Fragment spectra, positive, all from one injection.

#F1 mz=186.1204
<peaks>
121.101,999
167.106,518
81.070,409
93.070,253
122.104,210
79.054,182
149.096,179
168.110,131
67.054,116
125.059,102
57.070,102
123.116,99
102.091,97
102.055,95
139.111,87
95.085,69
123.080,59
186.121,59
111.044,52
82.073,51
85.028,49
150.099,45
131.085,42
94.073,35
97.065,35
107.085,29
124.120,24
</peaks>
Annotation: Ion C10H17O3+, likely [M+H]+ of C10H16O3; structure open. What was isolated is the M+1 isotope of that ion. RT 3.0 min.

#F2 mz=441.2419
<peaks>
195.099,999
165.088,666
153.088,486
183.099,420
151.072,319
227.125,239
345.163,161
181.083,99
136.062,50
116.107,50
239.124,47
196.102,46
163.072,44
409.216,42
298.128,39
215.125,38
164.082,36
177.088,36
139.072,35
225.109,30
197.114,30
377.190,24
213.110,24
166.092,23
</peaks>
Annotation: Small ions: 136.062 C5H6N5+, 116.107 C6H14NO+. RT 3.0 min.

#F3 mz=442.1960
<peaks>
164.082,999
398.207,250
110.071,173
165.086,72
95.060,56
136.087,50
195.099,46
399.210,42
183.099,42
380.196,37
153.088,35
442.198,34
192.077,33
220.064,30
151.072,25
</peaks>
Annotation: Ion C23H28N3O6+, likely [M+H]+ of C23H27N3O6; structure open. RT 2.9 min.
Fragment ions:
  m/z 95.060 C5H7N2+
  m/z 110.071 C5H8N3+
  m/z 136.087 C7H10N3+
  m/z 164.082 C8H10N3O+
  m/z 398.207 C22H28N3O4+ (loss of CO2)
  m/z 442.198 precursor

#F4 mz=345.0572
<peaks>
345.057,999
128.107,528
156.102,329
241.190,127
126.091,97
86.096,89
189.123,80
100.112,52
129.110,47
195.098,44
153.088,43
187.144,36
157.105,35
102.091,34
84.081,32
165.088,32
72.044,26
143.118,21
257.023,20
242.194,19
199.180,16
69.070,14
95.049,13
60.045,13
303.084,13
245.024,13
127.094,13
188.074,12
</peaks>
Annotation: Small ions: 128.107 C7H14NO+, 126.091 C7H12NO+, 102.091 C5H12NO+, 100.112 C6H14N+, 86.096 C5H12N+, 84.081 C5H10N+. RT 3.0 min.

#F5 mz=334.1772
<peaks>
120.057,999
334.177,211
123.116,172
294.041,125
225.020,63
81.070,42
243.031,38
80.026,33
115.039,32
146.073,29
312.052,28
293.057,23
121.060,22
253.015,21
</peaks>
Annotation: Ion C16H29ClNO4+, likely [M+H]+ of C16H28ClNO4; structure open. RT 3.0 min.
Possible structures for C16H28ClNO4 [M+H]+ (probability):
  14% CC1(C)CC(OC(=O)CCCC(=O)O)CC(C)(C)N1CCCl (in silico)
  86% something else
Fragment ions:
  m/z 81.070 C6H9+
  m/z 120.057 C5H11ClN+
  m/z 123.116 C9H15+
  m/z 334.177 precursor

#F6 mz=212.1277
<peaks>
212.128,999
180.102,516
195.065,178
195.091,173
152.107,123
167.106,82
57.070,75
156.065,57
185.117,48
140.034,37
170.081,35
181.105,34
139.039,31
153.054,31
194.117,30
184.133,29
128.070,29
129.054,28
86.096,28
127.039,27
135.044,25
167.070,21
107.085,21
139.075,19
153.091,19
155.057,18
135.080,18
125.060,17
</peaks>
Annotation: Ion C11H18NO3+, likely [M+H]+ of C11H17NO3; structure open. RT 2.9 min.
Fragment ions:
  m/z 57.070 C4H9+
  m/z 86.096 C5H12N+
  m/z 107.085 C8H11+
  m/z 127.039 C6H7O3+ (loss of C5H11N)
  m/z 128.070 C6H10NO2+ (loss of C5H8O)
  m/z 129.054 C6H9O3+ (loss of C5H9N)
  m/z 135.044 C8H7O2+ (loss of C3H11NO)
  m/z 139.039 C7H7O3+ (loss of C4H11N)
  m/z 140.034 C6H6NO3+ (loss of C5H12)
  m/z 152.107 C9H14NO+ (loss of C2H4O2)
  m/z 153.054 C8H9O3+ (loss of C3H9N)
  m/z 156.065 C7H10NO3+ (loss of C4H8)
  m/z 167.070 C9H11O3+ (loss of C2H7N)
  m/z 167.106 C10H15O2+ (loss of CH3NO)
  m/z 170.081 C8H12NO3+ (loss of C3H6)
  m/z 180.102 C10H14NO2+ (loss of CH4O)
  m/z 184.133 C10H18NO2+ (loss of CO)
  m/z 185.117 C10H17O3+ (loss of HCN)
  m/z 194.117 C11H16NO2+ (loss of H2O)
  m/z 212.128 precursor

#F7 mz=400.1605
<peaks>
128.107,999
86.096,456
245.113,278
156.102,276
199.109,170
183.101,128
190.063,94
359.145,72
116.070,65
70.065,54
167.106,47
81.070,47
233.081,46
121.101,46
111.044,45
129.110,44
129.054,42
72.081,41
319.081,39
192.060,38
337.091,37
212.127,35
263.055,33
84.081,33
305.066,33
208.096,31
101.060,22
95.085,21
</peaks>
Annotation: Best ion formula, uncertain: C18H26NO9+. This scan alone may not settle the call. RT 3.0 min.
Fragment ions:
  m/z 81.070 C6H9+
  m/z 111.044 C6H7O2+
  m/z 121.101 C9H13+
  m/z 129.054 C6H9O3+
  m/z 156.102 C8H14NO2+
  m/z 167.106 C10H15O2+
  m/z 183.101 C10H15O3+
  m/z 233.081 C13H13O4+

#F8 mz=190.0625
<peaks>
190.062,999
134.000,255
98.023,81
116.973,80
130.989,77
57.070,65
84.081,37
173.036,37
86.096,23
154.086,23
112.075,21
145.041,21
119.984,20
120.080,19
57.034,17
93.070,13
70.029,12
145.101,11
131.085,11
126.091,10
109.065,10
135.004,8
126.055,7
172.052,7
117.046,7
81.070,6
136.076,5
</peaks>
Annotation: Ion C8H13ClNO2+, likely [M+H]+ of C8H12ClNO2; structure open. RT 2.9 min.
Fragment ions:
  m/z 57.034 C3H5O+
  m/z 57.070 C4H9+
  m/z 70.029 C3H4NO+
  m/z 84.081 C5H10N+
  m/z 86.096 C5H12N+
  m/z 93.070 C7H9+ (loss of CH4ClNO2)
  m/z 98.023 C4H4NO2+ (loss of C4H9Cl)
  m/z 112.075 C6H10NO+ (loss of C2H3ClO)
  m/z 116.973 C4H2ClO2+ (loss of C4H11N)
  m/z 119.984 C3H3ClNO2+ (loss of C5H10)
  m/z 120.080 C8H10N+ (loss of H3ClO2)
  m/z 126.091 C7H12NO+ (loss of CHClO)
  m/z 130.989 C5H4ClO2+ (loss of C3H9N)
  m/z 134.000 C4H5ClNO2+ (loss of C4H8)
  m/z 145.041 C7H10ClO+ (loss of CH3NO)
  m/z 154.086 C8H12NO2+ (loss of HCl)
  m/z 173.036 C8H10ClO2+ (loss of NH3)
  m/z 190.062 precursor

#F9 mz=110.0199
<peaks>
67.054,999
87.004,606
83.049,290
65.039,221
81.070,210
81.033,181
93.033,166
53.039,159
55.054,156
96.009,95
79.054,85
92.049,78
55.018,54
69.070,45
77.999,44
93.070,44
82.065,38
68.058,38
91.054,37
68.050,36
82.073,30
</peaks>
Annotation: Small ions: 65.039 C5H5+, 55.018 C3H3O+. RT 3.0 min.

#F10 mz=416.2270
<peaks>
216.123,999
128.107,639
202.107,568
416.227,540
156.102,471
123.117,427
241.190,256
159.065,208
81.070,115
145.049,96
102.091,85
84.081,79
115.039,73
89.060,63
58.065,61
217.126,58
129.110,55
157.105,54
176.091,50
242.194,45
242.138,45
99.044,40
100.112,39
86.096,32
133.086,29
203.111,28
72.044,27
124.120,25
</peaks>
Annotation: Ion C20H34NO8+, likely [M+H]+ of C20H33NO8; structure open. This scan alone may not settle the call. RT 2.9 min.
Fragment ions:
  m/z 58.065 C3H8N+
  m/z 81.070 C6H9+
  m/z 84.081 C5H10N+
  m/z 89.060 C4H9O2+
  m/z 99.044 C5H7O2+
  m/z 102.091 C5H12NO+
  m/z 115.039 C5H7O3+
  m/z 123.117 C9H15+
  m/z 128.107 C7H14NO+
  m/z 145.049 C6H9O4+
  m/z 156.102 C8H14NO2+
  m/z 159.065 C7H11O4+
  m/z 176.091 C7H14NO4+
  m/z 202.107 C9H16NO4+
  m/z 216.123 C10H18NO4+
  m/z 242.138 C12H20NO4+
  m/z 416.227 precursor

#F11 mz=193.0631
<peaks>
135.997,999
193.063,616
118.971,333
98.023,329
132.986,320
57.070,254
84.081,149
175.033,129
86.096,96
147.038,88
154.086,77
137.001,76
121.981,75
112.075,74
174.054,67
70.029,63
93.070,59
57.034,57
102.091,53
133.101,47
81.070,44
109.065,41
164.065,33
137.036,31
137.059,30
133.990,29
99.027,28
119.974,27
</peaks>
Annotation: Small ions: 112.075 C6H10NO+, 102.091 C5H12NO+, 86.096 C5H12N+, 84.081 C5H10N+, 70.029 C3H4NO+, 57.070 C4H9+, 57.034 C3H5O+. RT 3.0 min.

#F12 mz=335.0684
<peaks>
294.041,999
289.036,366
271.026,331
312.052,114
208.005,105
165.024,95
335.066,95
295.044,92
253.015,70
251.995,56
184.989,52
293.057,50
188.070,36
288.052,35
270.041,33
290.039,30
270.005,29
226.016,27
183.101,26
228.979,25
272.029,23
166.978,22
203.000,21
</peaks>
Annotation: Probably not a sample metabolite as such: iron adduct ion, FeC14H19N2O4+. RT 2.9 min.

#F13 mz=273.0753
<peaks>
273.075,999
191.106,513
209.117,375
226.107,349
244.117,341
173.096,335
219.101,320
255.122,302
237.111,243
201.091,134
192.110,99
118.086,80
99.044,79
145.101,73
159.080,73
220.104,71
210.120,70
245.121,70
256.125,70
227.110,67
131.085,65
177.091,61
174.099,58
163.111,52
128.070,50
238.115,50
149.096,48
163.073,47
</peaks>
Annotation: Best ion formula, uncertain: C15H13O5+. Some main peaks are unassigned, so the spectrum may be mixed. RT 2.9 min.

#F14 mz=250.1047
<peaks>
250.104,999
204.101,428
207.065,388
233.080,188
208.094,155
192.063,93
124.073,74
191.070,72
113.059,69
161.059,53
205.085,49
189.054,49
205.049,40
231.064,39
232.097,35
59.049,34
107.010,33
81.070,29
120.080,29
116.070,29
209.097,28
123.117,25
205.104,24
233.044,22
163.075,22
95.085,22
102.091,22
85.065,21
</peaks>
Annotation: Best ion formula, uncertain: C11H17NNaO4+. This scan alone may not settle the call. RT 3.0 min.

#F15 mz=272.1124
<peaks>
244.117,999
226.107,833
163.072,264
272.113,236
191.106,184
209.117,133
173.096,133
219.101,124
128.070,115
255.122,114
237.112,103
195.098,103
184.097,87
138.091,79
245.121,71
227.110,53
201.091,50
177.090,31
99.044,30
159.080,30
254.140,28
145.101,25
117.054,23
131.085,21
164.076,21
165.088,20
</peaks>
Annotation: Best ion formula, uncertain: C12H18NO6+. This scan alone may not settle the call. RT 3.0 min.
Fragment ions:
  m/z 128.070 C6H10NO2+
  m/z 138.091 C8H12NO+
  m/z 184.097 C9H14NO3+ (loss of C3H4O3)
  m/z 226.107 C11H16NO4+ (loss of CH2O2)
  m/z 244.117 C11H18NO5+ (loss of CO)
  m/z 272.113 precursor

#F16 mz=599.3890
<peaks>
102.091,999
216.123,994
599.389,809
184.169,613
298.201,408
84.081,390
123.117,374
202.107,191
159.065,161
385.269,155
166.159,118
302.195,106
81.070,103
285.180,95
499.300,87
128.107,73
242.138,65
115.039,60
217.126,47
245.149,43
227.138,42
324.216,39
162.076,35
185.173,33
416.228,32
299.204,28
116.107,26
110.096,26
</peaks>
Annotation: Tentative formulas, best first: C31H55N2O9+ 0.57. Assuming C31H55N2O9+: fragments: 499.300 C25H43N2O8+, 385.269 C20H37N2O5+, 302.195 C15H28NO5+, 298.201 C16H28NO4+, 285.180 C14H25N2O4+, 245.149 C11H21N2O4+, 242.138 C12H20NO4+, 227.138 C11H19N2O3+, 216.123 C10H18NO4+, 202.107 C9H16NO4+, 184.169 C11H22NO+, 166.159 C11H20N+, 159.065 C7H11O4+, 128.107 C7H14NO+, 123.117 C9H15+, 115.039 C5H7O3+, 102.091 C5H12NO+, 84.081 C5H10N+, 81.070 C6H9+. RT 2.9 min.

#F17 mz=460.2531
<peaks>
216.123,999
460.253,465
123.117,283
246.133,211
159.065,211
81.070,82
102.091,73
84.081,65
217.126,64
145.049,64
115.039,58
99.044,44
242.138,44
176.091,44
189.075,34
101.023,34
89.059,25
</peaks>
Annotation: Best ion formula, uncertain: C22H38NO9+. RT 3.0 min.
Fragment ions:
  m/z 81.070 C6H9+
  m/z 84.081 C5H10N+
  m/z 99.044 C5H7O2+
  m/z 102.091 C5H12NO+
  m/z 115.039 C5H7O3+
  m/z 123.117 C9H15+
  m/z 145.049 C6H9O4+
  m/z 159.065 C7H11O4+
  m/z 176.091 C7H14NO4+
  m/z 216.123 C10H18NO4+
  m/z 242.138 C12H20NO4+
  m/z 246.133 C11H20NO5+
  m/z 460.253 precursor

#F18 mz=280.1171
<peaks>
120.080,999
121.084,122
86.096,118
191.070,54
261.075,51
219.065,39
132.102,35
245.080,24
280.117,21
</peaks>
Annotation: Best ion formula, uncertain: C14H18NO5+. RT 3.0 min.
Fragment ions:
  m/z 86.096 C5H12N+
  m/z 120.080 C8H10N+
  m/z 191.070 C11H11O3+ (loss of C3H7NO2)
  m/z 280.117 precursor

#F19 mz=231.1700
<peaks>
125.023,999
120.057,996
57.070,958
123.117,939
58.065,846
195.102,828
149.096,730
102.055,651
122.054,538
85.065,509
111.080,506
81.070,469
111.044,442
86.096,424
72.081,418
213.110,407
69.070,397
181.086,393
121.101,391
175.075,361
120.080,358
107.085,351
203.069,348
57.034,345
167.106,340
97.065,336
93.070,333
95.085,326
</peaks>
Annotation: Ion C11H23N2O3+, likely [M+NH4]+ of C11H19NO3; structure open. This scan alone may not settle the call. RT 2.9 min.
Fragment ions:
  m/z 57.034 C3H5O+
  m/z 57.070 C4H9+
  m/z 58.065 C3H8N+
  m/z 69.070 C5H9+
  m/z 72.081 C4H10N+
  m/z 81.070 C6H9+
  m/z 85.065 C5H9O+
  m/z 86.096 C5H12N+
  m/z 93.070 C7H9+
  m/z 95.085 C7H11+
  m/z 97.065 C6H9O+
  m/z 102.055 C4H8NO2+
  m/z 107.085 C8H11+
  m/z 111.044 C6H7O2+
  m/z 111.080 C7H11O+
  m/z 120.057 C8H8O+•
  m/z 120.080 C8H10N+
  m/z 121.101 C9H13+
  m/z 123.117 C9H15+
  m/z 125.023 C6H5O3+
  m/z 149.096 C10H13O+ (loss of CH10N2O2)
  m/z 167.106 C10H15O2+ (loss of CH8N2O)

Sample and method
Instrument: Q Exactive
Preparation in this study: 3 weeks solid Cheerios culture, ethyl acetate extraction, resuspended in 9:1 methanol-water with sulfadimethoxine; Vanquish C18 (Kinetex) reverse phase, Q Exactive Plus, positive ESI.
Run type: pooled QC
Method: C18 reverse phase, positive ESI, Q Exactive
Dataset: Chemical and Genetic Fungal Diversity
Accession: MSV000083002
